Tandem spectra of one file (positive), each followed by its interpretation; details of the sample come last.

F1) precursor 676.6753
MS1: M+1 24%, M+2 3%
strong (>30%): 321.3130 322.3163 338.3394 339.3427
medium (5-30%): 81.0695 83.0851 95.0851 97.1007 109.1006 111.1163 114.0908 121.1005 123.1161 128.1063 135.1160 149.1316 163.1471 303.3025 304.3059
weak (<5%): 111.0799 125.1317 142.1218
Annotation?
The ion is C44H87N2O2+. What was isolated is the M+1 isotope of that ion. Estimated probability 0.95. tR 514 s. Energy setting: 27.

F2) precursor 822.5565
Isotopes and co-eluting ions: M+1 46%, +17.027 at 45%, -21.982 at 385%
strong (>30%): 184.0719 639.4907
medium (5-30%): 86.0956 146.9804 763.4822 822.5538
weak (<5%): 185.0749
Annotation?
Tentative composition C44H82NNaO9P+. Another ion of the same compound would help confirm this. Estimated probability 0.68. tR 514 s. Energy setting: 27.
Annotated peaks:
  822.5538 C44H82NNaO9P+ (precursor)
  763.4822 C41H73NaO9P+ loss of C3H9N
  146.9804 C2H5NaO4P+
  86.0956 C5H12N+

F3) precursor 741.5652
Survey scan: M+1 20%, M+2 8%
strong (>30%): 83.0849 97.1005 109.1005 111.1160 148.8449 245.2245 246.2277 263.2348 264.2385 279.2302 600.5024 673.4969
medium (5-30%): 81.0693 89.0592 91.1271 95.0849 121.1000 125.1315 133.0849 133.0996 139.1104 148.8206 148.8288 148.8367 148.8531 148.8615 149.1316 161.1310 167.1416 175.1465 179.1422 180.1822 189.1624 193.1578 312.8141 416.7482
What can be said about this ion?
Mass differences fit C5H8 to 673.4969. By mass alone: 161.1310 C12H17+, 149.1316 C11H17+, 133.0996 C10H13+, 125.1315 C9H17+, 121.1000 C9H13+, 111.1160 C8H15+, 109.1005 C8H13+, 97.1005 C7H13+, 95.0849 C7H11+, 89.0592 C4H9O2+, 83.0849 C6H11+, 81.0693 C6H9+. tR 514 s. Energy setting: 27.

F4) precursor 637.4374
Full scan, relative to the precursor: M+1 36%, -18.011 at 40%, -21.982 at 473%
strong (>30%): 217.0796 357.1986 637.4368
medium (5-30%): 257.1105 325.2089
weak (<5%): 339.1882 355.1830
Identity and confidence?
Candidate ion formulas, none certain: C33H62N2NaO8+ (score 0.24, explains 100%). tR 510 s. Energy setting: 27.

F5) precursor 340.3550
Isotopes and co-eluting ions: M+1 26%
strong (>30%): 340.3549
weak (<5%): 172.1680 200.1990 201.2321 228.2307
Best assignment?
[M+H]+ of C22H45NO; a weak lead is N-octyltetradecanamide, CCCCCCCCCCCCCC(=O)NCCCCCCCC or something close to it. Estimated probability 0.51. tR 498 s. Energy setting: 27.
Annotated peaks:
  340.3549 C22H46NO+ (precursor)
  228.2307 C14H30NO+
  200.1990 C12H26NO+
  172.1680 C10H22NO+
Chance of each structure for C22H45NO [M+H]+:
  N-octyltetradecanamide, CCCCCCCCCCCCCC(=O)NCCCCCCCC (0.41)
  N-decyldodecanamide, CCCCCCCCCCCC(=O)NCCCCCCCCCC (0.04)
  something else (0.55)

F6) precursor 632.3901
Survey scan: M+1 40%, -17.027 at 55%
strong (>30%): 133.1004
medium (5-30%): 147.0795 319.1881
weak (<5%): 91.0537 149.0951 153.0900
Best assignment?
By mass alone: 133.1004 C10H13+. Candidate ion formulas, none certain: C34H54N3O8+ (score 0.46, explains 100%); C32H59NO9P+ (score 0.33, explains 100%). tR 512 s. Energy setting: 27.

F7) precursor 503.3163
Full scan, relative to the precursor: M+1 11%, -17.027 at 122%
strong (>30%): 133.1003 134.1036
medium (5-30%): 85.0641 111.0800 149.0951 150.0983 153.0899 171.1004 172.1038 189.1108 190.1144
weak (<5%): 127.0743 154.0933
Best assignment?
Likely CCCc1ccc(C2OC(C(O)CO)C3OC(c4ccc(CCC)cc4)OC(CCC)C3O2)cc1 (C29H40O6, [M+NH4]+). What was isolated is the M+1 isotope of that ion. Estimated probability 0.75. tR 502 s. Energy setting: 27.

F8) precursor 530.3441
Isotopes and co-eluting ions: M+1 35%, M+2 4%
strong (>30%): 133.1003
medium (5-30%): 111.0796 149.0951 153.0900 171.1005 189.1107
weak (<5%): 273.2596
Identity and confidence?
C31H48NO6+; most likely C31H44O6 as [M+NH4]+. No structure assigned. Estimated probability 0.88. tR 500 s. Energy setting: 27.
Annotated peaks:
  189.1107 C9H17O4+
  171.1005 C9H15O3+
  153.0900 C9H13O2+
  149.0951 C10H13O+
  133.1003 C10H13+
  111.0796 C7H11O+

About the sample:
Species: Helicoverpa armigera
Acquired on: Thermo Fusion Tribrid Orbitrap
Study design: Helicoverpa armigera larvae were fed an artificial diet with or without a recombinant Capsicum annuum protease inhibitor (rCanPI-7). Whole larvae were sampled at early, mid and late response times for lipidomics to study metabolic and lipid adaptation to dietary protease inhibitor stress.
Run details: medium: artificial diet; method: positive mode; time: late response (48 h); material: whole larvae; treatment: artificial diet with rCanPI-7 protease inhibitor
Data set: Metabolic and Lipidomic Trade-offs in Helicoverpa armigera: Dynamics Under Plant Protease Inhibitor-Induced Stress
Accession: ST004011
